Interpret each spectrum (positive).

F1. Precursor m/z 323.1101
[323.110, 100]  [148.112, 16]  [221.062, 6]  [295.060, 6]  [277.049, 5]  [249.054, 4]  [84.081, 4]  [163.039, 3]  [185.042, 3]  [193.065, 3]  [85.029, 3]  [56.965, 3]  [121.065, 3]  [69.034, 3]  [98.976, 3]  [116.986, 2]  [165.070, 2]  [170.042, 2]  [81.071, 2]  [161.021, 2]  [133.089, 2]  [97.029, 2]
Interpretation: Small ions: 148.112 C10H14N+, 121.065 C8H9O+, 97.029 C5H5O2+, 85.029 C4H5O2+, 84.081 C5H10N+. CE 27.5.

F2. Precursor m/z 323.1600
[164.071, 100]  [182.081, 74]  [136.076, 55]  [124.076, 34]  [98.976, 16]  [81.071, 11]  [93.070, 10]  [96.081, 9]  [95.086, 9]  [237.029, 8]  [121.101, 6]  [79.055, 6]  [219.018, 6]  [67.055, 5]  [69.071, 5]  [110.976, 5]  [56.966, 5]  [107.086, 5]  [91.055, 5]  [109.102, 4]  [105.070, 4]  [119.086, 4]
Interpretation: Best ion formula, uncertain: C16H23N2O5+. The call may need more than this one scan. (p = 0.62). CE 27.5.
Fragment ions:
  67.055: C5H7+
  69.071: C5H9+
  79.055: C6H7+
  81.071: C6H9+
  91.055: C7H7+
  93.070: C7H9+
  95.086: C7H11+
  96.081: C6H10N+
  105.070: C8H9+
  107.086: C8H11+
  109.102: C8H13+
  121.101: C9H13+
  124.076: C7H10NO+ (loss of C9H13NO4)
  136.076: C8H10NO+ (loss of C8H13NO4)
  164.071: C9H10NO2+ (loss of C7H13NO3)
  182.081: C9H12NO3+ (loss of C7H11NO2)

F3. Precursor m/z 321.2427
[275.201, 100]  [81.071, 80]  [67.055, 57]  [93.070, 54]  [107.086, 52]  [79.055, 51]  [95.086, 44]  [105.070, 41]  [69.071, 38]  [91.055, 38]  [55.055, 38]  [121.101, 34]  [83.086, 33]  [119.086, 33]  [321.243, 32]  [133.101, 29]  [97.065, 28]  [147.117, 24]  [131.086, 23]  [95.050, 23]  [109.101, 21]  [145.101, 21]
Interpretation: A weak lead: FA 18:4;O ethyl ester, C20H32O3, [M+H]+. (p = 0.68). CE 27.5.
Fragment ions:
  55.055: C4H7+
  67.055: C5H7+
  69.071: C5H9+
  79.055: C6H7+
  81.071: C6H9+
  83.086: C6H11+
  91.055: C7H7+
  93.070: C7H9+
  95.050: C6H7O+
  95.086: C7H11+
  97.065: C6H9O+
  105.070: C8H9+
  107.086: C8H11+
  109.101: C8H13+
  119.086: C9H11+
  121.101: C9H13+
  131.086: C10H11+ (loss of C10H22O3)
  133.101: C10H13+ (loss of C10H20O3)
  145.101: C11H13+ (loss of C9H20O3)
  147.117: C11H15+ (loss of C9H18O3)
  275.201: C18H27O2+ (loss of C2H6O)
  321.243: C20H33O3+ (precursor)

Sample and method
Species named by the depositors: Ilex latifolia
Mass spectrometer: Q Exactive
Project: Reference metabolome of Ilex latifolia, several tissues, redundant spectra removed
